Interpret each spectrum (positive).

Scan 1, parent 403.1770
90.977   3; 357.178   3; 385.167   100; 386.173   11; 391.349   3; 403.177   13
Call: Probably not a sample metabolite as such: iron adduct ion, FeC18H35O6+. (p = 0.53). Retention 381 s.

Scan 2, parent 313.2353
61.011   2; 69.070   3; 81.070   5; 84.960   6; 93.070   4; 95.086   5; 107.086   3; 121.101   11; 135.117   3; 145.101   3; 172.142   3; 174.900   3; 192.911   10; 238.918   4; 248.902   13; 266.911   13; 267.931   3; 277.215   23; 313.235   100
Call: The ion is C16H34NaO4+. Another ion of the same compound would help confirm this. Retention 378 s.

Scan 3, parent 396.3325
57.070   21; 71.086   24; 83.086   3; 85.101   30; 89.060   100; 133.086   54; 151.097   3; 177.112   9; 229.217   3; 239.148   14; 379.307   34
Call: Tentatively 2-[2-[2-[2-(2-decoxyethoxy)ethoxy]ethoxy]ethoxy]ethanol, CCCCCCCCCCOCCOCCOCCOCCOCCO or a related isomer (C20H42O6, [M+NH4]+). Likely class: Organooxygen compounds. (p = 0.53). Retention 379 s.
Peak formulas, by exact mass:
- 379.307 C20H43O6+ (loss of NH3)
- 239.148 C10H23O6+ (loss of C10H23N)
- 177.112 C8H17O4+
- 133.086 C6H13O3+
- 89.060 C4H9O2+
- 85.101 C6H13+
- 71.086 C5H11+
- 57.070 C4H9+
Possible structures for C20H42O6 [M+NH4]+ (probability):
- 2-[2-[2-[2-(2-decoxyethoxy)ethoxy]ethoxy]ethoxy]ethanol, CCCCCCCCCCOCCOCCOCCOCCOCCO, p=53%
- CCCCC(C)CCCCOCCOCCOCCOCCOCCO, p=6%
- CCCCCCC(C)CCOCCOCCOCCOCCOCCO, p=5%
- CC(C)CCCCCCCOCCOCCOCCOCCOCCO, p=4%
- CCCCCC(C)CCCOCCOCCOCCOCCOCCO, p=4%
- none of these, p=28%

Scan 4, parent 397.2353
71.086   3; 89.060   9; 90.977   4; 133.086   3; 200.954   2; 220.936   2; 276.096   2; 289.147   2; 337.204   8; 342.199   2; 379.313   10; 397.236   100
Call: Small ions: 133.086 C6H13O3+, 89.060 C4H9O2+, 71.086 C5H11+. Often a marker: 133.086 (polyethylene glycol unit), 89.060 (polyethylene glycol unit); isomers are possible. Retention 386 s.

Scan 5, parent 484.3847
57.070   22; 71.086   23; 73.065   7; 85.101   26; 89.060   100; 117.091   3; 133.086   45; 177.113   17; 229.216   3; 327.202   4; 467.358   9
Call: Tentatively CCCCCCCCCCOCCOCCOCCOCCOCCOCCOCCO or a related isomer (C24H50O8, [M+NH4]+). Likely class: Organooxygen compounds. (p = 0.68). Retention 379 s.
Peak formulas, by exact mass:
- 467.358 C24H51O8+ (loss of NH3)
- 177.113 C8H17O4+
- 133.086 C6H13O3+
- 89.060 C4H9O2+
- 85.101 C6H13+
- 73.065 C4H9O+
- 71.086 C5H11+
- 57.070 C4H9+
Possible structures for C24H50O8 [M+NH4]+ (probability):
- CCCCCCCCCCOCCOCCOCCOCCOCCOCCOCCO, p=68%
- none of these, p=32%

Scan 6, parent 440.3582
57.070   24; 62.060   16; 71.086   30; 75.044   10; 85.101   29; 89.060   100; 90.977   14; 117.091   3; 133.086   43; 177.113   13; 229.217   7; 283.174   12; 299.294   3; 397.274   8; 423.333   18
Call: Tentatively CCCCCCCCCCOCCOCCOCCOCCOCCOCCO or a related isomer (C22H46O7, [M+NH4]+). Likely class: Organooxygen compounds. (p = 0.62). Retention 380 s.
Peak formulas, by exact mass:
- 423.333 C22H47O7+ (loss of NH3)
- 283.174 C12H27O7+ (loss of C10H23N)
- 229.217 C14H29O2+
- 177.113 C8H17O4+
- 133.086 C6H13O3+
- 89.060 C4H9O2+
- 85.101 C6H13+
- 75.044 C3H7O2+
- 71.086 C5H11+
- 57.070 C4H9+
Possible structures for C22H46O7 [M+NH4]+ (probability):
- CCCCCCCCCCOCCOCCOCCOCCOCCOCCO, p=62%
- CC(C)CCCCCCCOCCOCCOCCOCCOCCOCCO, p=6%
- none of these, p=32%

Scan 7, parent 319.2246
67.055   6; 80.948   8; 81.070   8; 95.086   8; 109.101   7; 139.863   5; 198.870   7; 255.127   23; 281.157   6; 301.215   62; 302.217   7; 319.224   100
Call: Likely formula C18H32O3 ([M+Na]+, ion C18H32NaO3+). (p = 0.74). Retention 378 s.
Peak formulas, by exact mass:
- 319.224 C18H32NaO3+ precursor
- 301.215 C18H30NaO2+ (loss of H2O)
- 109.101 C8H13+
- 95.086 C7H11+
- 81.070 C6H9+
- 67.055 C5H7+

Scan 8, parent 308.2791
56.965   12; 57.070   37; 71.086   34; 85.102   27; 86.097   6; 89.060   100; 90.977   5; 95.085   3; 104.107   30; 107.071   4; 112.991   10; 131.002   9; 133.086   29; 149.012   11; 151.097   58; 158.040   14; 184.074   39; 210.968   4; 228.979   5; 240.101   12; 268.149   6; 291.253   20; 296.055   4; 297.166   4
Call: Precursor loses NH3 to 291.253. Small ions: 151.097 C6H15O4+, 104.107 C5H14NO+, 89.060 C4H9O2+, 86.097 C5H12N+, 85.102 C6H13+, 71.086 C5H11+, 57.070 C4H9+. Often a marker: 104.107 (choline), 89.060 (polyethylene glycol unit); isomers are possible. Retention 378 s.

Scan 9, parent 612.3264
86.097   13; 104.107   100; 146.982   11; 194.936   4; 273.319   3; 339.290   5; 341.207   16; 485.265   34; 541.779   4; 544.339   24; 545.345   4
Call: Small ions: 104.107 C5H14NO+, 86.097 C5H12N+. Often a marker: 104.107 (choline); isomers are possible. Retention 384 s.

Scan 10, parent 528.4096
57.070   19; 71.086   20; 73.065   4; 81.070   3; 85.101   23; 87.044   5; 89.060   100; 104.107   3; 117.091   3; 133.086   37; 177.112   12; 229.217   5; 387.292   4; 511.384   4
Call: Likely CCCCCCCCCCOCCOCCOCCOCCOCCOCCOCCOCCO or a close isomer (C26H54O9, [M+NH4]+). Likely class: Organooxygen compounds. (p = 0.71). Retention 379 s.
Peak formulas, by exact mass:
- 511.384 C26H55O9+ (loss of NH3)
- 229.217 C14H29O2+
- 177.112 C8H17O4+
- 133.086 C6H13O3+
- 89.060 C4H9O2+
- 87.044 C4H7O2+
- 85.101 C6H13+
- 71.086 C5H11+
- 57.070 C4H9+
Possible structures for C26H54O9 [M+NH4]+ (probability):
- CCCCCCCCCCOCCOCCOCCOCCOCCOCCOCCOCCO, p=71%
- none of these, p=29%

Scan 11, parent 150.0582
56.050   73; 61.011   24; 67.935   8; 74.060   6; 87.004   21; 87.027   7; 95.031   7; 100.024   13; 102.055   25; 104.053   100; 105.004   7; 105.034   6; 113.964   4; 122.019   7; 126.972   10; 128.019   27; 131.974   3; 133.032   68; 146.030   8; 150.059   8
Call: Likely Methionine, CSCCC(N)C(=O)O or a close isomer (C5H11NO2S, [M+H]+). Likely class: Carboxylic acids and derivatives. (p = 0.71). Retention 385 s.
Peak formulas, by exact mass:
- 150.059 C5H12NO2S+ precursor
- 133.032 C5H9O2S+ (loss of NH3)
- 104.053 C4H10NS+ (loss of CH2O2)
- 102.055 C4H8NO2+ (loss of CH4S)
- 87.027 C4H7S+ (loss of CH5NO2)
- 74.060 C3H8NO+ (loss of C2H4OS)
- 61.011 C2H5S+ (loss of C3H7NO2)
- 56.050 C3H6N+ (loss of C2H6O2S)
Possible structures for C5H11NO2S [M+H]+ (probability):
- Methionine, CSCCC(N)C(=O)O, p=44%
- none of these, p=56%

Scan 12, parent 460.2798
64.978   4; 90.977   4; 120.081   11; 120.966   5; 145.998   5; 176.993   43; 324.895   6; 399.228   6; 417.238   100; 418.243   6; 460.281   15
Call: Tentatively the lipid LPE O-16:1 (C21H44NO6P, [M+Na]+). (p = 0.53). Retention 383 s.
Peak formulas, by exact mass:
- 460.281 C21H44NNaO6P+ precursor
- 417.238 C19H39NaO6P+ (loss of C2H5N)
- 399.228 C19H37NaO5P+ (loss of C2H7NO)
- 176.993 C3H7NaO5P+
- 145.998 C2H6NNaO3P+
- 120.081 C8H10N+

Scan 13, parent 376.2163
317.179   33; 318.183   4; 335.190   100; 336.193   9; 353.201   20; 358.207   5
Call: Unassigned. Retention 380 s.

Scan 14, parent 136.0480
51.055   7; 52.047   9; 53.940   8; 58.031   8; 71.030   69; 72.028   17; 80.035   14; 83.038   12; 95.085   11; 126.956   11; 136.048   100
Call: Tentative composition C4H7N3NaO+. Another ion of the same compound would help confirm this. Retention 385 s.

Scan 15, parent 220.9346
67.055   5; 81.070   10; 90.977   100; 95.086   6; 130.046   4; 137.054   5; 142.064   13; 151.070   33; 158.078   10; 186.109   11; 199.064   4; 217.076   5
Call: Likely inorganic or metal-containing ion. A better scan would help confirm this. (p = 0.78). Retention 384 s.

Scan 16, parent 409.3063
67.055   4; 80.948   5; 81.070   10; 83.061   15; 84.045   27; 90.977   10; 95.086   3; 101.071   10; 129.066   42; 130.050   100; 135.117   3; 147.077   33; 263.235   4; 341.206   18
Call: Tentatively the lipid FA 18:2 amide of glutamine (C23H40N2O4, [M+H]+). (p = 0.53). Retention 387 s.
Peak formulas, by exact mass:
- 147.077 C5H11N2O3+
- 130.050 C5H8NO3+
- 129.066 C5H9N2O2+
- 101.071 C4H9N2O+
- 84.045 C4H6NO+
- 83.061 C4H7N2+
- 81.070 C6H9+
